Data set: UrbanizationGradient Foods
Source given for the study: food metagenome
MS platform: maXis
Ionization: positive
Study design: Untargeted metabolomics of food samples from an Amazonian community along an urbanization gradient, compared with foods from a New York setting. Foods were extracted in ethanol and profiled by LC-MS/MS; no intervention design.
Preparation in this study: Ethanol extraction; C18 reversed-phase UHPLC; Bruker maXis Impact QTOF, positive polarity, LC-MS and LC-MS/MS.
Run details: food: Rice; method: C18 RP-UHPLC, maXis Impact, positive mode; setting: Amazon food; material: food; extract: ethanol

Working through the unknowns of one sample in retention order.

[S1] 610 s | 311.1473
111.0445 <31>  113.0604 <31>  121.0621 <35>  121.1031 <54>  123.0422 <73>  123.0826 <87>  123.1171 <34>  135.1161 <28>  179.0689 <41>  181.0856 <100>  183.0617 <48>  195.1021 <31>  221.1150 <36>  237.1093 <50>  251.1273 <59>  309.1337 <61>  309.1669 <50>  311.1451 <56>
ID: Neutral losses: C2H4O2 to 251.1273, C6H8O6 to 135.1161. By mass alone: 123.1171 C9H15+, 113.0604 C6H9O2+.

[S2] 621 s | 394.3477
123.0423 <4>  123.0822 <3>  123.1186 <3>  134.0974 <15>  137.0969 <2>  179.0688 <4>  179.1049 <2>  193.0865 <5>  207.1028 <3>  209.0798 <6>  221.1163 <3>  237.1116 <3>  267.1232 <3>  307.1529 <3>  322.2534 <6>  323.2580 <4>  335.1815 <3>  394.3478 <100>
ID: Tentatively DODPA, CC(C)(C)CC(C)(C)c1ccc(Nc2ccc(C(C)(C)CC(C)(C)C)cc2)cc1 or a related isomer (C28H43N, [M+H]+).

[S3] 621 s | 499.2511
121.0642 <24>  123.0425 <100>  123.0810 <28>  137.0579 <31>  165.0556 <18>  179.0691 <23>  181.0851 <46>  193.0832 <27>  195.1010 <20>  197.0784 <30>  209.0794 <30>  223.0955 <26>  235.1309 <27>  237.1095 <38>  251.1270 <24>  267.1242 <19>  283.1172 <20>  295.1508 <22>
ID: Not annotated.

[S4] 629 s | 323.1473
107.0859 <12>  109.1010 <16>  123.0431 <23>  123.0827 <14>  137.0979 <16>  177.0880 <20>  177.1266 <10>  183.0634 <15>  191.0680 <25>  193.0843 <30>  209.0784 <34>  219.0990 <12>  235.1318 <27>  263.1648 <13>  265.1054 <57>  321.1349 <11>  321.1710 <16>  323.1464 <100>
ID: By mass alone: 107.0859 C8H11+.

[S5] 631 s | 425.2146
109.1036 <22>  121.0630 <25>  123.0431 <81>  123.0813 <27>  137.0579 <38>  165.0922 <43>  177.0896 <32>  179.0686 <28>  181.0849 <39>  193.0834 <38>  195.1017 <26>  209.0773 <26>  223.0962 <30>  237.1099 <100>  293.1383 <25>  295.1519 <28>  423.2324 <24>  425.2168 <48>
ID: C20H34NaO8+; most likely C20H34O8 as [M+Na]+. No structure assigned. A better scan would help confirm this.
Assigned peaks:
121.0630 = C6H10NaO+
165.0922 = C10H13O2+
177.0896 = C9H14NaO2+
223.0962 = C10H16NaO4+
293.1383 = C14H22NaO5+
425.2168 = precursor

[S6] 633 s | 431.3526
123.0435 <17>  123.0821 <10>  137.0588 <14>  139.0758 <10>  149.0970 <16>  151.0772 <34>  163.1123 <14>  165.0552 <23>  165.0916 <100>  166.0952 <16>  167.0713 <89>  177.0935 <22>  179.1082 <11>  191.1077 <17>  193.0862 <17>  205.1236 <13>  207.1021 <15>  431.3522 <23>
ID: Best ion formula, uncertain: C28H47O3+.
Candidates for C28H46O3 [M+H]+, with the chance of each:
CC1=C(C)C2=C(CCC(C)(CCCC(C)CCCC(C)CCCC(C)C)O2)C(=O)C1=O (0.11)
CC(=CCC1=C(O)C(C)=C(C)C(=O)C1=O)CCCC(C)CCCC(C)CCCC(C)C (0.06)
Cc1c(O)cc2c(c1C)OC(C)(CCCC(C)CCCC(C)CCCC(C)C)CC2=O (0.05)
Cc1c(O)cc2c(c1C=O)OC(C)(CCCC(C)CCCC(C)CCCC(C)C)CC2 (0.03)
none of these (0.75)
Assigned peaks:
139.0758 = C8H11O2+
149.0970 = C10H13O+
151.0772 = C9H11O2+
163.1123 = C11H15O+
165.0552 = C9H9O3+
165.0916 = C10H13O2+
167.0713 = C9H11O3+
179.1082 = C11H15O2+
191.1077 = C12H15O2+
205.1236 = C13H17O2+
431.3522 = precursor

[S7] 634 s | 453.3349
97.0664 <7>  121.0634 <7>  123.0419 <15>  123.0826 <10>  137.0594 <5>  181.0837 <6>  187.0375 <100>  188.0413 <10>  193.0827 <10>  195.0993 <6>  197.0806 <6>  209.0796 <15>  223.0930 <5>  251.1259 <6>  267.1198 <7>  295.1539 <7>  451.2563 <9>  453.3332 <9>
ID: Best ion formula, uncertain: C28H46NaO3+.
Assigned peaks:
97.0664 = C6H9O+
121.0634 = C6H10NaO+
187.0375 = C9H8NaO3+
453.3332 = precursor

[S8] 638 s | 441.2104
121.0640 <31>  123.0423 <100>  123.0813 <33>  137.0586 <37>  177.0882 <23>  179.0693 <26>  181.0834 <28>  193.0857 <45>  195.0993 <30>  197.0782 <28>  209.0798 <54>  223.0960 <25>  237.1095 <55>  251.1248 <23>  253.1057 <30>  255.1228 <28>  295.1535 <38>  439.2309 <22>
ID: C20H34NaO9+; most likely C20H34O9 as [M+Na]+. No structure assigned. A better scan would help confirm this.
Assigned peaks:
121.0640 = C6H10NaO+
193.0857 = C9H14NaO3+
223.0960 = C10H16NaO4+
253.1057 = C11H18NaO5+
255.1228 = C11H20NaO5+
295.1535 = C14H24NaO5+

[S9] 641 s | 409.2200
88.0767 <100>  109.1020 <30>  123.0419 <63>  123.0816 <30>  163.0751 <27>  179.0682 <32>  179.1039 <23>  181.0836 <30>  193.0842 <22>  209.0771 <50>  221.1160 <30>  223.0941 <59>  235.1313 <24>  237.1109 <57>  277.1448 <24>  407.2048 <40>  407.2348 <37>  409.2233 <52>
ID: C20H34NaO7+; most likely C20H34O7 as [M+Na]+. No structure assigned. A better scan would help confirm this.
Assigned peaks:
109.1020 = C8H13+
163.0751 = C8H12NaO2+
193.0842 = C9H14NaO3+
221.1160 = C11H18NaO3+
235.1313 = C12H20NaO3+
409.2233 = precursor

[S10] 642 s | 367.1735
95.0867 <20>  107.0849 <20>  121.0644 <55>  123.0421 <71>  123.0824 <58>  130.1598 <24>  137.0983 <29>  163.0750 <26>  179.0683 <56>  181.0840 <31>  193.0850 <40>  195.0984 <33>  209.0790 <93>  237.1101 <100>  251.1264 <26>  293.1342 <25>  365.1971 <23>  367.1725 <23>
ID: Best ion formula, uncertain: C17H28NaO7+. A better scan would help confirm this.

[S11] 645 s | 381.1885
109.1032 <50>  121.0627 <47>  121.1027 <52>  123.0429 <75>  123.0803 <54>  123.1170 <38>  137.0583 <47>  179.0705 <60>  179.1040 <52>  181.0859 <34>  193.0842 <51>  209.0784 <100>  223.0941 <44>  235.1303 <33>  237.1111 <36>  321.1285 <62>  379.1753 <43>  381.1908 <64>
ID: Best ion formula, uncertain: C18H30NaO7+. The call may need more than this one scan.

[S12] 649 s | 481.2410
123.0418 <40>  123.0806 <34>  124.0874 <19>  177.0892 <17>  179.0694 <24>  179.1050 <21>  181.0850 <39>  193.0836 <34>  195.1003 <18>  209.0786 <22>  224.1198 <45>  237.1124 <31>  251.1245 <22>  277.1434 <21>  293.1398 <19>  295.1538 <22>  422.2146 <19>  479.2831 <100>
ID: By mass alone: 124.0874 C6H10N3+.

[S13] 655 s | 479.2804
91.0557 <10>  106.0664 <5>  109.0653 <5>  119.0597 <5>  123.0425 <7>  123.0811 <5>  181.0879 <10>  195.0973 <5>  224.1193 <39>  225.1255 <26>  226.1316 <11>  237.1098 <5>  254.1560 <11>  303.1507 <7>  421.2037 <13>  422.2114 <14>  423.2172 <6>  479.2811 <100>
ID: By mass alone: 109.0653 C7H9O+, 106.0664 C7H8N+.

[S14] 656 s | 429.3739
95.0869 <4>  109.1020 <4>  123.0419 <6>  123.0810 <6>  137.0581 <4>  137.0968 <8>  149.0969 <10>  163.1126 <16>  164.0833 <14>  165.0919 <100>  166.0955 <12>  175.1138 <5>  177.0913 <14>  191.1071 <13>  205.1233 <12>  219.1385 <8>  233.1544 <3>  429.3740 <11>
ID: C29H49O2+; most likely C29H48O2 as [M+H]+. No structure assigned. Likely class: Prenol lipids.
Candidates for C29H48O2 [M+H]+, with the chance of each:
C=C(C)CCCC(C)CCCC(C)CCCC1(C)CCc2c(C)c(O)c(C)c(C)c2O1 (0.30)
C=C(C)C(CCC(C)CCCC(C)C)CCC1(C)CCc2c(C)c(O)c(C)c(C)c2O1 (0.03)
none of these (0.67)
Assigned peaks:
109.1020 = C8H13+
137.0968 = C9H13O+
149.0969 = C10H13O+
163.1126 = C11H15O+
165.0919 = C10H13O2+
175.1138 = C12H15O+
191.1071 = C12H15O2+
205.1233 = C13H17O2+
429.3740 = precursor

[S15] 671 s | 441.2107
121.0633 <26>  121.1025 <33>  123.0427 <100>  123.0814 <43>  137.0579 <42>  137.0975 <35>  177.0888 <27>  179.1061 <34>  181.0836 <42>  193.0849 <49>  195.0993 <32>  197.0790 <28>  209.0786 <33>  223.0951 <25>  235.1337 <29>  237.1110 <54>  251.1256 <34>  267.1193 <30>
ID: By mass alone: 137.0975 C9H13O+, 121.1025 C9H13+.

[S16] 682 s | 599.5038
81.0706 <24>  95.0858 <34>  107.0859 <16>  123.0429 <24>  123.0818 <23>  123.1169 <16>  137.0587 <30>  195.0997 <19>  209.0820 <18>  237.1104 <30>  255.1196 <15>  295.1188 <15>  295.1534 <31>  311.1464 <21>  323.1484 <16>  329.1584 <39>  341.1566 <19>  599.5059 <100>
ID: The ion is C39H67O4+. A better scan would help confirm this.

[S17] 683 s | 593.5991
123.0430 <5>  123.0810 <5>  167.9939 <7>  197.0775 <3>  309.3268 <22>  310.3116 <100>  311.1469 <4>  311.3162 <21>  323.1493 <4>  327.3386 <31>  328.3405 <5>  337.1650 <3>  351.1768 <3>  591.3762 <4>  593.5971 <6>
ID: Tentatively CCCCCCCCCCCCCCCCCC(=O)NCCNC(=O)CCCCCCCCCCCCCCCCC or a related isomer (C38H76N2O2, [M+H]+). A better scan would help confirm this.
Candidates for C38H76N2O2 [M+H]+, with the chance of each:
CCCCCCCCCCCCCCCCCC(=O)NCCNC(=O)CCCCCCCCCCCCCCCCC (0.63)
N-(2-aminoethyl)-N-octadecanoyloctadecanamide, CCCCCCCCCCCCCCCCCC(=O)N(CCN)C(=O)CCCCCCCCCCCCCCCCC (0.03)
CC(C)CCCCCCCCCCCCCCC(=O)NCCNC(=O)CCCCCCCCCCCCCCC(C)C (0.03)
none of these (0.31)
Assigned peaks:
310.3116 = C20H40NO+
327.3386 = C20H43N2O+
593.5971 = precursor

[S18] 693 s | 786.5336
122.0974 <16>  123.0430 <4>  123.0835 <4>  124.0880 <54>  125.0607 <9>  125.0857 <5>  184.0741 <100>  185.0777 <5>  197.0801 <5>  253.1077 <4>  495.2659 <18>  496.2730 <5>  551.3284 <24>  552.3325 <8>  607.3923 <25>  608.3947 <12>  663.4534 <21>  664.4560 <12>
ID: By mass alone: 125.0607 C7H9O2+, 124.0880 C6H10N3+, 122.0974 C8H12N+.

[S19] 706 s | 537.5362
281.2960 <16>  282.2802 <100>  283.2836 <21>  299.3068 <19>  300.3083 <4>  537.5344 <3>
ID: Tentatively N-[2-(hexadecanoylamino)ethyl]hexadecanamide, CCCCCCCCCCCCCCCC(=O)NCCNC(=O)CCCCCCCCCCCCCCC or a related isomer (C34H68N2O2, [M+H]+). Likely class: Fatty Acyls.
Candidates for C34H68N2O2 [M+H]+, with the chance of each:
N-[2-(hexadecanoylamino)ethyl]hexadecanamide, CCCCCCCCCCCCCCCC(=O)NCCNC(=O)CCCCCCCCCCCCCCC (0.68)
none of these (0.32)
Assigned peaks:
282.2802 = C18H36NO+
299.3068 = C18H39N2O+
537.5344 = precursor

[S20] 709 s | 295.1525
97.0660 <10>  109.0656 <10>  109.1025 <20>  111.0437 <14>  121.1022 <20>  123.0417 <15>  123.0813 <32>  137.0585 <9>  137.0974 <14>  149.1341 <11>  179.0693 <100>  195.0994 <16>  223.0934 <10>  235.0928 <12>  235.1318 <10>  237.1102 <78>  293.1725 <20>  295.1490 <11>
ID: By mass alone: 149.1341 C11H17+, 137.0974 C9H13O+, 121.1022 C9H13+, 109.1025 C8H13+, 109.0656 C7H9O+, 97.0660 C6H9O+.

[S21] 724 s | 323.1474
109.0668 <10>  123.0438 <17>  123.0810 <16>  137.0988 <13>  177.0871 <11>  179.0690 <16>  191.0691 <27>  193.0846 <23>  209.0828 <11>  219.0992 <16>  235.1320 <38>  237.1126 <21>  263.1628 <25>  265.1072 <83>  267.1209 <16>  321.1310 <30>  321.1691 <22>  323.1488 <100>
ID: C15H24NaO6+; most likely C15H24O6 as [M+Na]+. No structure assigned. A better scan would help confirm this.
Assigned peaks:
191.0691 = C9H12NaO3+
193.0846 = C9H14NaO3+
235.1320 = C12H20NaO3+ loss of C3H4O3
265.1072 = C12H18NaO5+ loss of C3H6O
323.1488 = precursor

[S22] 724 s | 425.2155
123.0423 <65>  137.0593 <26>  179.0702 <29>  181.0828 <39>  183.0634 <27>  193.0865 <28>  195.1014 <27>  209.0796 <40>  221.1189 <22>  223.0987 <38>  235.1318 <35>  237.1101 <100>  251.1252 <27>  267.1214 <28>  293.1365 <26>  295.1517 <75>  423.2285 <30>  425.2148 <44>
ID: C20H34NaO8+; most likely C20H34O8 as [M+Na]+. No structure assigned. A better scan would help confirm this.
Assigned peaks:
183.0634 = C7H12NaO4+
193.0865 = C11H13O3+
221.1189 = C13H17O3+
223.0987 = C12H15O4+
235.1318 = C12H20NaO3+
267.1214 = C12H20NaO5+
425.2148 = precursor

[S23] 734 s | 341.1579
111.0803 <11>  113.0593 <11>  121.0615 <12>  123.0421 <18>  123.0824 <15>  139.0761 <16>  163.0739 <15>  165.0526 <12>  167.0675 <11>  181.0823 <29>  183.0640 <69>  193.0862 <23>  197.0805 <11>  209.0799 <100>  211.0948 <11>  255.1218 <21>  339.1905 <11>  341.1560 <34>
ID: Best ion formula, uncertain: C15H26NaO7+. This ion alone may not settle the call.
Assigned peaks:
139.0761 = C8H11O2+
163.0739 = C8H12NaO2+
165.0526 = C7H10NaO3+
183.0640 = C7H12NaO4+
211.0948 = C9H16NaO4+
255.1218 = C11H20NaO5+ loss of C4H6O2
341.1560 = precursor

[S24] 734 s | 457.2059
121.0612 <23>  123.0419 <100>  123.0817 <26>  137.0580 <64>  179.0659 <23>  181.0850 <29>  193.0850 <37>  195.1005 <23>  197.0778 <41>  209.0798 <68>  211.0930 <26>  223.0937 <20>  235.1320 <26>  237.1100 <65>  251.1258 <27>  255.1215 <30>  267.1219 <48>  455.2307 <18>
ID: C20H34NaO10+; most likely C20H34O10 as [M+Na]+. No structure assigned. A better scan would help confirm this.
Assigned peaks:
193.0850 = C9H14NaO3+
235.1320 = C12H20NaO3+
255.1215 = C11H20NaO5+
267.1219 = C12H20NaO5+

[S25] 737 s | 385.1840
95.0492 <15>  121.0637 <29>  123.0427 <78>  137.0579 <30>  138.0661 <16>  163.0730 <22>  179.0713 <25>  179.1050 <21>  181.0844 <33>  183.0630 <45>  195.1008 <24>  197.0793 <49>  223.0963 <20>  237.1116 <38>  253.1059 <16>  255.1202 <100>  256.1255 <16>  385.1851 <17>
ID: Best ion formula, uncertain: C17H30NaO8+.
Assigned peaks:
95.0492 = C6H7O+
121.0637 = C6H10NaO+
179.1050 = C9H16NaO2+
223.0963 = C10H16NaO4+
253.1059 = C11H18NaO5+
385.1851 = precursor
